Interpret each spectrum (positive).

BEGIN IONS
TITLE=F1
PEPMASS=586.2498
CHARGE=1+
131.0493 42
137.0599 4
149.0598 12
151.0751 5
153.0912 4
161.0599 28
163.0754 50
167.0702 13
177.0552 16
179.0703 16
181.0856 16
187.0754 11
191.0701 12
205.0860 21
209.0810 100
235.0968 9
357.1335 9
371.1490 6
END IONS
Tentatively COc1cc(C=CCO)ccc1OC(CO)C(OC1OC(CO)C(O)C(O)C1O)c1cc(OC)c(O)c(OC)c1 or a related isomer (C27H36O13, [M+NH4]+). Confidence 0.52. Retention 3.8 min.
Candidates for C27H36O13 [M+NH4]+, with the chance of each: COc1cc(C=CCO)ccc1OC(CO)C(OC1OC(CO)C(O)C(O)C1O)c1cc(OC)c(O)c(OC)c1: 0.15 | COc1cc(C=CCO)ccc1OC(CO)C(O)c1cc(OC)c(OC2OC(CO)C(O)C(O)C2O)c(OC)c1: 0.07 | Guaiacylglycerol beta-sinapyl ether 7-O-glucoside, COc1cc(C(OC2OC(CO)C(O)C(O)C2O)C(CO)Oc2c(OC)cc(C=CCO)cc2OC)ccc1O: 0.04 | Citrusin B, COc1cc(C(O)C(CO)Oc2c(OC)cc(C=CCO)cc2OC)ccc1OC1OC(CO)C(O)C(O)C1O: 0.03 | something else: 0.71
Peak formulas, by exact mass: 131.0493: C9H7O+ | 137.0599: C8H9O2+ | 149.0598: C9H9O2+ | 151.0751: C9H11O2+ | 153.0912: C9H13O2+ | 161.0599: C10H9O2+ | 163.0754: C10H11O2+ | 167.0702: C9H11O3+ | 177.0552: C10H9O3+ | 179.0703: C10H11O3+ | 181.0856: C10H13O3+ | 187.0754: C12H11O2+ | 191.0701: C11H11O3+ | 205.0860: C12H13O3+ | 209.0810: C11H13O4+ | 235.0968: C13H15O4+

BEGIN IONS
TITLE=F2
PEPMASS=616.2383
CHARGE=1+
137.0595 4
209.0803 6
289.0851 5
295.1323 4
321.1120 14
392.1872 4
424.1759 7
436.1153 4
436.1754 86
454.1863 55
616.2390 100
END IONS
Tentative composition C31H38NO12+. Confidence 0.83. Retention 3.8 min.
Peak formulas, by exact mass: 137.0595: C8H9O2+ | 209.0803: C11H13O4+ | 289.0851: C19H13O3+ | 295.1323: C19H19O3+ | 321.1120: C20H17O4+ | 392.1872: C24H26NO4+ | 424.1759: C24H26NO6+ | 436.1754: C25H26NO6+ | 454.1863: C25H28NO7+ | 616.2390: C31H38NO12+ precursor

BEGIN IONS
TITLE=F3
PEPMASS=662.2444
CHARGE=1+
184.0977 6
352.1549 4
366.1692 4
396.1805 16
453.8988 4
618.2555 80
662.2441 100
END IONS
Tentative composition C30H41NNaO14+. This ion alone may not settle the call. Confidence 0.65. Retention 3.8 min.
Peak formulas, by exact mass: 184.0977: C9H14NO3+ | 352.1549: C21H22NO4+ | 618.2555: C29H41NNaO12+ (loss of CO2) | 662.2441: C30H41NNaO14+ precursor

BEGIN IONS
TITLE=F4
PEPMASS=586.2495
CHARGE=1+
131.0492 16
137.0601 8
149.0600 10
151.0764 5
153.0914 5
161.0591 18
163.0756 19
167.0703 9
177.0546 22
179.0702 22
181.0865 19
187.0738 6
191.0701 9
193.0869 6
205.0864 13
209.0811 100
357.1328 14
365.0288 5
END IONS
Tentatively COc1cc(C=CCO)ccc1OC(CO)C(OC1OC(CO)C(O)C(O)C1O)c1cc(OC)c(O)c(OC)c1 or a related isomer (C27H36O13, [M+NH4]+). Confidence 0.52. Retention 3.8 min.
Candidates for C27H36O13 [M+NH4]+, with the chance of each: COc1cc(C=CCO)ccc1OC(CO)C(OC1OC(CO)C(O)C(O)C1O)c1cc(OC)c(O)c(OC)c1: 0.15 | COc1cc(C=CCO)ccc1OC(CO)C(O)c1cc(OC)c(OC2OC(CO)C(O)C(O)C2O)c(OC)c1: 0.07 | Guaiacylglycerol beta-sinapyl ether 7-O-glucoside, COc1cc(C(OC2OC(CO)C(O)C(O)C2O)C(CO)Oc2c(OC)cc(C=CCO)cc2OC)ccc1O: 0.04 | Citrusin B, COc1cc(C(O)C(CO)Oc2c(OC)cc(C=CCO)cc2OC)ccc1OC1OC(CO)C(O)C(O)C1O: 0.03 | something else: 0.71
Peak formulas, by exact mass: 131.0492: C9H7O+ | 137.0601: C8H9O2+ | 149.0600: C9H9O2+ | 151.0764: C9H11O2+ | 153.0914: C9H13O2+ | 161.0591: C10H9O2+ | 163.0756: C10H11O2+ | 167.0703: C9H11O3+ | 177.0546: C10H9O3+ | 179.0702: C10H11O3+ | 181.0865: C10H13O3+ | 191.0701: C11H11O3+ | 193.0869: C11H13O3+ | 205.0864: C12H13O3+ | 209.0811: C11H13O4+

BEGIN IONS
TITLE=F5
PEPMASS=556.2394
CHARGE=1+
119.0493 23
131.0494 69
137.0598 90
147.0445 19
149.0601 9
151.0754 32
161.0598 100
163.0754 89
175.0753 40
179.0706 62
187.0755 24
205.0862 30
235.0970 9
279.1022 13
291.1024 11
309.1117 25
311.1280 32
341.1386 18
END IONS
Tentatively COc1cc(C(OC2OC(CO)C(O)C(O)C2O)C(CO)Oc2ccc(C=CCO)cc2OC)ccc1O or a related isomer (C26H34O12, [M+NH4]+). Confidence 0.53. Retention 3.8 min.
Candidates for C26H34O12 [M+NH4]+, with the chance of each: Citrusin A, COc1cc(C=CCO)ccc1OC(CO)C(O)c1ccc(OC2OC(CO)C(O)C(O)C2O)c(OC)c1: 0.30 | COc1ccc(C(OC2OC(CO)C(O)C(O)C2O)C(CO)Oc2ccc(C=CCO)cc2OC)cc1O: 0.13 | COc1cc(C(OC2OC(CO)C(O)C(O)C2O)C(CO)Oc2ccc(C=CCO)cc2OC)ccc1O: 0.11 | COc1cc(C(O)C(CO)Oc2ccc(C=CCOC3OC(CO)C(O)C(O)C3O)cc2OC)ccc1O: 0.07 | COc1cc(C(O)C(COC2OC(CO)C(O)C(O)C2O)Oc2ccc(C=CCO)cc2OC)ccc1O: 0.07 | something else: 0.32
Peak formulas, by exact mass: 119.0493: C8H7O+ | 131.0494: C9H7O+ | 137.0598: C8H9O2+ | 147.0445: C9H7O2+ | 149.0601: C9H9O2+ | 151.0754: C9H11O2+ | 161.0598: C10H9O2+ | 163.0754: C10H11O2+ | 175.0753: C11H11O2+ | 179.0706: C10H11O3+ | 187.0755: C12H11O2+ | 205.0862: C12H13O3+ | 235.0970: C13H15O4+ | 279.1022: C18H15O3+ | 291.1024: C19H15O3+

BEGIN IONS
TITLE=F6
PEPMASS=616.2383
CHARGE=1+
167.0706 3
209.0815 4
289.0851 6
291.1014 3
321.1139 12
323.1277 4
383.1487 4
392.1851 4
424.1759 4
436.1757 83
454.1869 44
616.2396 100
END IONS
Tentative composition C31H38NO12+. Confidence 0.83. Retention 3.9 min.
Peak formulas, by exact mass: 167.0706: C9H11O3+ | 209.0815: C11H13O4+ | 289.0851: C19H13O3+ | 291.1014: C19H15O3+ | 321.1139: C20H17O4+ | 323.1277: C20H19O4+ | 383.1487: C22H23O6+ | 392.1851: C24H26NO4+ | 424.1759: C24H26NO6+ | 436.1757: C25H26NO6+ | 454.1869: C25H28NO7+ | 616.2396: C31H38NO12+ precursor

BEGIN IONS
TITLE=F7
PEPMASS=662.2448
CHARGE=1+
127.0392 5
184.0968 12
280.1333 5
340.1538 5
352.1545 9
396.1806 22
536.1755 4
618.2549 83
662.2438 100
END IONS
Losses from the precursor: CO2 to 618.2549. Tentative formulas, best first: C32H40NO14+, score 0.74. If C32H40NO14+: peaks explained: 618.2549 C31H40NO12+, 536.1755 C25H30NO12+, 396.1806 C23H26NO5+, 352.1545 C21H22NO4+, 340.1538 C20H22NO4+, 280.1333 C18H18NO2+, 184.0968 C9H14NO3+, 127.0392 C6H7O3+. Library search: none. Retention 3.9 min.

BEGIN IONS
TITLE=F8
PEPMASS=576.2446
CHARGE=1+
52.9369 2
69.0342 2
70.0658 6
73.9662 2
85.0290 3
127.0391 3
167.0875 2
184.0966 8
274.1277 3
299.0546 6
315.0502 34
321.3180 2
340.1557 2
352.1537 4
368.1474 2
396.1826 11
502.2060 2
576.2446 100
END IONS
Losses from the precursor: C6H12O6 to 396.1826. Tentative formulas, best first: C29H38NO11+, score 0.70. If C29H38NO11+: fragments: 502.2060 C26H32NO9+, 396.1826 C23H26NO5+, 352.1537 C21H22NO4+, 340.1557 C20H22NO4+, 315.0502 C16H11O7+, 299.0546 C16H11O6+, 274.1277 C12H20NO6+, 184.0966 C9H14NO3+, 127.0391 C6H7O3+, 85.0290 C4H5O2+, 69.0342 C4H5O+. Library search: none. Retention 3.9 min.

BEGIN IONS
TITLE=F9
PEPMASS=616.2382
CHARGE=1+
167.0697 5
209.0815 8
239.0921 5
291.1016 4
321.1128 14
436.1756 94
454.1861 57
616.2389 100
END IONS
Tentative composition C31H38NO12+. Confidence 0.83. Retention 3.9 min.
Peak formulas, by exact mass: 167.0697: C9H11O3+ | 209.0815: C11H13O4+ | 239.0921: C12H15O5+ | 291.1016: C19H15O3+ | 321.1128: C20H17O4+ | 436.1756: C25H26NO6+ | 454.1861: C25H28NO7+ | 616.2389: C31H38NO12+ precursor

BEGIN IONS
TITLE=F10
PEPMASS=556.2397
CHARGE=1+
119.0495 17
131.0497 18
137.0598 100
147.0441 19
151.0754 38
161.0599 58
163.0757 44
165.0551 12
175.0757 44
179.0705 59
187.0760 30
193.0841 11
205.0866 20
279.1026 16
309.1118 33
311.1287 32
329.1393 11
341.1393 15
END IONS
Tentatively COc1cc(C(OC2OC(CO)C(O)C(O)C2O)C(CO)Oc2ccc(C=CCO)cc2OC)ccc1O or a related isomer (C26H34O12, [M+NH4]+). Confidence 0.53. Retention 3.9 min.
Candidates for C26H34O12 [M+NH4]+, with the chance of each: Citrusin A, COc1cc(C=CCO)ccc1OC(CO)C(O)c1ccc(OC2OC(CO)C(O)C(O)C2O)c(OC)c1: 0.30 | COc1ccc(C(OC2OC(CO)C(O)C(O)C2O)C(CO)Oc2ccc(C=CCO)cc2OC)cc1O: 0.13 | COc1cc(C(OC2OC(CO)C(O)C(O)C2O)C(CO)Oc2ccc(C=CCO)cc2OC)ccc1O: 0.11 | COc1cc(C(O)C(CO)Oc2ccc(C=CCOC3OC(CO)C(O)C(O)C3O)cc2OC)ccc1O: 0.07 | COc1cc(C(O)C(COC2OC(CO)C(O)C(O)C2O)Oc2ccc(C=CCO)cc2OC)ccc1O: 0.07 | something else: 0.32
Peak formulas, by exact mass: 119.0495: C8H7O+ | 131.0497: C9H7O+ | 137.0598: C8H9O2+ | 147.0441: C9H7O2+ | 151.0754: C9H11O2+ | 161.0599: C10H9O2+ | 163.0757: C10H11O2+ | 165.0551: C9H9O3+ | 175.0757: C11H11O2+ | 179.0705: C10H11O3+ | 187.0760: C12H11O2+ | 205.0866: C12H13O3+ | 279.1026: C18H15O3+ | 329.1393: C19H21O5+

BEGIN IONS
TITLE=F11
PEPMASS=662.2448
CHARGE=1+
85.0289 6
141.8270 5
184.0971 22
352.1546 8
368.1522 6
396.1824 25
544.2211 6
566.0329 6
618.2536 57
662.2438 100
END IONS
Losses from the precursor: CO2 to 618.2536. Tentative formulas, best first: C32H40NO14+, score 0.62. If C32H40NO14+: main product ions: 618.2536 C31H40NO12+, 544.2211 C28H34NO10+, 396.1824 C23H26NO5+, 352.1546 C21H22NO4+, 184.0971 C9H14NO3+, 85.0289 C4H5O2+. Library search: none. Retention 3.9 min.

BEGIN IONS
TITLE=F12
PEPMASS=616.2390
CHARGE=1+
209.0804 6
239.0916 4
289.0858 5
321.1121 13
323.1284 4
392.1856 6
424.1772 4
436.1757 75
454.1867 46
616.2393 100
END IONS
Tentative composition C31H38NO12+. Confidence 0.83. Retention 3.9 min.
Peak formulas, by exact mass: 209.0804: C11H13O4+ | 239.0916: C12H15O5+ | 289.0858: C19H13O3+ | 321.1121: C20H17O4+ | 323.1284: C20H19O4+ | 392.1856: C24H26NO4+ | 424.1772: C24H26NO6+ | 436.1757: C25H26NO6+ | 454.1867: C25H28NO7+ | 616.2393: C31H38NO12+ precursor

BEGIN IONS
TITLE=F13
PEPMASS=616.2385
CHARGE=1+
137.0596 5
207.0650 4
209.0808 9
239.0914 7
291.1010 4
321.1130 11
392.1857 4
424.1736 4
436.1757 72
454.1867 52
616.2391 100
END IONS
Tentative composition C31H38NO12+. Confidence 0.83. Retention 3.9 min.
Peak formulas, by exact mass: 137.0596: C8H9O2+ | 207.0650: C11H11O4+ | 209.0808: C11H13O4+ | 239.0914: C12H15O5+ | 291.1010: C19H15O3+ | 321.1130: C20H17O4+ | 392.1857: C24H26NO4+ | 436.1757: C25H26NO6+ | 454.1867: C25H28NO7+ | 616.2391: C31H38NO12+ precursor

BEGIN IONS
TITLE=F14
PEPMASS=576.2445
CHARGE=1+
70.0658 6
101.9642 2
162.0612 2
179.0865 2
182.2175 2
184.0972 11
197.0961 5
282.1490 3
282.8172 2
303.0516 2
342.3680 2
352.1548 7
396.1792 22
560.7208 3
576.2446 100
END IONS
Tentative formulas, best first: C29H38NO11+, score 0.61; C30H42NO6S2+, score 0.21. If C29H38NO11+: fragments: 396.1792 C23H26NO5+, 352.1548 C21H22NO4+, 303.0516 C15H11O7+, 282.1490 C18H20NO2+, 197.0961 C14H13O+, 184.0972 C9H14NO3+, 179.0865 C14H11+. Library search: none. Retention 3.9 min.

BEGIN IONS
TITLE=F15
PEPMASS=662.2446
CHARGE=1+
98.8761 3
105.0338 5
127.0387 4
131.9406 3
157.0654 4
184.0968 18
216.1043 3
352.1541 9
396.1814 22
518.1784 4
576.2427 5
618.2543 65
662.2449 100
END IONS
Losses from the precursor: CO2 to 618.2543. Tentative formulas, best first: C32H40NO14+, score 0.71. If C32H40NO14+: peaks explained: 618.2543 C31H40NO12+, 576.2427 C29H38NO11+, 396.1814 C23H26NO5+, 352.1541 C21H22NO4+, 184.0968 C9H14NO3+, 157.0654 C11H9O+, 127.0387 C6H7O3+, 105.0338 C7H5O+. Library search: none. Retention 3.9 min.

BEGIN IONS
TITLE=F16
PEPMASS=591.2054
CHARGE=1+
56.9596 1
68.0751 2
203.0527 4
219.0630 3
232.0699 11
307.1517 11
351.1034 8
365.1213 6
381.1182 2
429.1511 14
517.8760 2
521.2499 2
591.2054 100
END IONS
Tentatively Citrusin B, COc1cc(C(O)C(CO)Oc2c(OC)cc(C=CCO)cc2OC)ccc1OC1OC(CO)C(O)C(O)C1O or a related isomer (C27H36O13, [M+Na]+). Likely class: Lignan glycosides. Confidence 0.56. Retention 3.9 min.
Candidates for C27H36O13 [M+Na]+, with the chance of each: Citrusin B, COc1cc(C(O)C(CO)Oc2c(OC)cc(C=CCO)cc2OC)ccc1OC1OC(CO)C(O)C(O)C1O: 0.56 | something else: 0.44
Peak formulas, by exact mass: 203.0527: C6H12NaO6+ | 219.0630: C10H12NaO4+ | 232.0699: C11H13NaO4+• | 307.1517: C15H24NaO5+ | 365.1213: C16H22NaO8+ | 381.1182: C18H21O9+ | 429.1511: C21H26NaO8+ | 591.2054: C27H36NaO13+ precursor

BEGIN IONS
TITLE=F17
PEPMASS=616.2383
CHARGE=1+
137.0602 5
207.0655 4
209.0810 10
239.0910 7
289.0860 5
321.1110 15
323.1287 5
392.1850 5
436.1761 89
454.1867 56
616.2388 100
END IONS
Tentative composition C31H38NO12+. Confidence 0.83. Retention 3.9 min.
Peak formulas, by exact mass: 137.0602: C8H9O2+ | 207.0655: C11H11O4+ | 209.0810: C11H13O4+ | 239.0910: C12H15O5+ | 289.0860: C19H13O3+ | 321.1110: C20H17O4+ | 323.1287: C20H19O4+ | 392.1850: C24H26NO4+ | 436.1761: C25H26NO6+ | 454.1867: C25H28NO7+ | 616.2388: C31H38NO12+ precursor

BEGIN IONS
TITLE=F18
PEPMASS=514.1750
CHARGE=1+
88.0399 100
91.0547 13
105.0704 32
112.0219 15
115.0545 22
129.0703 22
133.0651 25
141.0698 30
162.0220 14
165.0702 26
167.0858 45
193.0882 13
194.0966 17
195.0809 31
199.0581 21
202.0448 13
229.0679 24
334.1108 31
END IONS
Losses from the precursor: C6H12O6 to 334.1108. Low-mass fragments fit 141.0698 C11H9+, 129.0703 C10H9+, 115.0545 C9H7+, 105.0704 C8H9+, 91.0547 C7H7+, 88.0399 C3H6NO2+. Tentative formulas, best first: C23H32NO10S+, score 0.14. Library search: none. Retention 3.9 min.

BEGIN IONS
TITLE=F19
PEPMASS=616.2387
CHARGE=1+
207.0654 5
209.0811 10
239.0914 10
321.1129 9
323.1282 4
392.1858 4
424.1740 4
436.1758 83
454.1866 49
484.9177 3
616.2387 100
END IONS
Tentative composition C31H38NO12+. Confidence 0.83. Retention 4.0 min.
Peak formulas, by exact mass: 207.0654: C11H11O4+ | 209.0811: C11H13O4+ | 239.0914: C12H15O5+ | 321.1129: C20H17O4+ | 323.1282: C20H19O4+ | 392.1858: C24H26NO4+ | 424.1740: C24H26NO6+ | 436.1758: C25H26NO6+ | 454.1866: C25H28NO7+ | 616.2387: C31H38NO12+ precursor

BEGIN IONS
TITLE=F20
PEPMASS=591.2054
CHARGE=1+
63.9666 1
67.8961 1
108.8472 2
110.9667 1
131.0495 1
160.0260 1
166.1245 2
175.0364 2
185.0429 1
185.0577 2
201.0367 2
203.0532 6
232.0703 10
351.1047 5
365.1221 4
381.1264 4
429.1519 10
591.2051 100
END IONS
C27H36NaO13+; most likely C27H36O13 as [M+Na]+. No structure assigned. This scan alone may not settle the call. Confidence 0.89. Retention 4.0 min.
Candidates for C27H36O13 [M+Na]+, with the chance of each: Guaiacylglycerol beta-sinapyl ether 7-O-glucoside, COc1cc(C(OC2OC(CO)C(O)C(O)C2O)C(CO)Oc2c(OC)cc(C=CCO)cc2OC)ccc1O: 0.37 | COc1cc(C=CCO)ccc1OC(CO)C(OC1OC(CO)C(O)C(O)C1O)c1cc(OC)c(O)c(OC)c1: 0.11 | Citrusin B, COc1cc(C(O)C(CO)Oc2c(OC)cc(C=CCO)cc2OC)ccc1OC1OC(CO)C(O)C(O)C1O: 0.05 | something else: 0.47
Peak formulas, by exact mass: 131.0495: C9H7O+ | 175.0364: C8H8NaO3+ | 185.0429: C6H10NaO5+ | 185.0577: C10H10NaO2+ | 201.0367: C6H10NaO6+ | 203.0532: C6H12NaO6+ | 232.0703: C11H13NaO4+• | 351.1047: C15H20NaO8+ | 429.1519: C21H26NaO8+ | 591.2051: C27H36NaO13+ precursor

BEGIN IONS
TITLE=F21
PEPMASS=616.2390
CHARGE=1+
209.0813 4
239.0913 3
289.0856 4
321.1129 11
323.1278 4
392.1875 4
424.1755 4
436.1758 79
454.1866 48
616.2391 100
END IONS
Tentative composition C31H38NO12+. Confidence 0.83. Retention 4.0 min.
Peak formulas, by exact mass: 209.0813: C11H13O4+ | 239.0913: C12H15O5+ | 289.0856: C19H13O3+ | 321.1129: C20H17O4+ | 323.1278: C20H19O4+ | 392.1875: C24H26NO4+ | 424.1755: C24H26NO6+ | 436.1758: C25H26NO6+ | 454.1866: C25H28NO7+ | 616.2391: C31H38NO12+ precursor

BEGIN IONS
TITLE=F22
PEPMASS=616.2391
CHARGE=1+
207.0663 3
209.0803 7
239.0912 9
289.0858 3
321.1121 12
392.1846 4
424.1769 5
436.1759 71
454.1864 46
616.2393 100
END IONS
Tentative composition C31H38NO12+. Confidence 0.83. Retention 4.0 min.
Peak formulas, by exact mass: 207.0663: C11H11O4+ | 209.0803: C11H13O4+ | 239.0912: C12H15O5+ | 289.0858: C19H13O3+ | 321.1121: C20H17O4+ | 392.1846: C24H26NO4+ | 424.1769: C24H26NO6+ | 436.1759: C25H26NO6+ | 454.1864: C25H28NO7+ | 616.2393: C31H38NO12+ precursor

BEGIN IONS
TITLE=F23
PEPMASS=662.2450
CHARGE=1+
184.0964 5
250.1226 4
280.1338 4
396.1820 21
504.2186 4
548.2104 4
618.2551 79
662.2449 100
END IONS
Losses from the precursor: CO2 to 618.2551. Tentative formulas, best first: C32H40NO14+, score 0.71. If C32H40NO14+: fragment formulas: 618.2551 C31H40NO12+, 396.1820 C23H26NO5+, 280.1338 C18H18NO2+, 250.1226 C17H16NO+, 184.0964 C9H14NO3+. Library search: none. Retention 4.0 min.

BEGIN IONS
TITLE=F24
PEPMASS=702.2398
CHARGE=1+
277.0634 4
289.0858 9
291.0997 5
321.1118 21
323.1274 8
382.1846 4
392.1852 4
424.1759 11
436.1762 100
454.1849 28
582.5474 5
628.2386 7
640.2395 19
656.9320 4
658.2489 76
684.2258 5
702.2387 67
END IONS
Tentative composition C34H40NO15+. Confidence 0.83. Retention 4.0 min.
Peak formulas, by exact mass: 289.0858: C19H13O3+ | 321.1118: C20H17O4+ | 323.1274: C20H19O4+ | 382.1846: C19H28NO7+ | 392.1852: C24H26NO4+ | 424.1759: C24H26NO6+ | 436.1762: C25H26NO6+ | 454.1849: C25H28NO7+ | 628.2386: C32H38NO12+ (loss of C2H2O3) | 640.2395: C33H38NO12+ (loss of CH2O3) | 658.2489: C33H40NO13+ (loss of CO2) | 684.2258: C34H38NO14+ (loss of H2O) | 702.2387: C34H40NO15+ precursor

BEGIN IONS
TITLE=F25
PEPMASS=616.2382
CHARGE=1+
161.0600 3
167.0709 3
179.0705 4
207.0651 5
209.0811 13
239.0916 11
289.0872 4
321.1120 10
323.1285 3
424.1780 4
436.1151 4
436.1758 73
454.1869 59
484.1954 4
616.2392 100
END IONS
Tentative composition C31H38NO12+. Confidence 0.83. Retention 4.0 min.
Peak formulas, by exact mass: 161.0600: C10H9O2+ | 167.0709: C9H11O3+ | 179.0705: C10H11O3+ | 207.0651: C11H11O4+ | 209.0811: C11H13O4+ | 239.0916: C12H15O5+ | 289.0872: C19H13O3+ | 321.1120: C20H17O4+ | 323.1285: C20H19O4+ | 424.1780: C24H26NO6+ | 436.1758: C25H26NO6+ | 454.1869: C25H28NO7+ | 484.1954: C26H30NO8+ | 616.2392: C31H38NO12+ precursor

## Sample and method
Sample origin: Liatris spicata
MS platform: Orbitrap Fusion
Sample: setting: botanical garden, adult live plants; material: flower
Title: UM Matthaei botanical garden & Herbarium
Keywords: Plant peptides
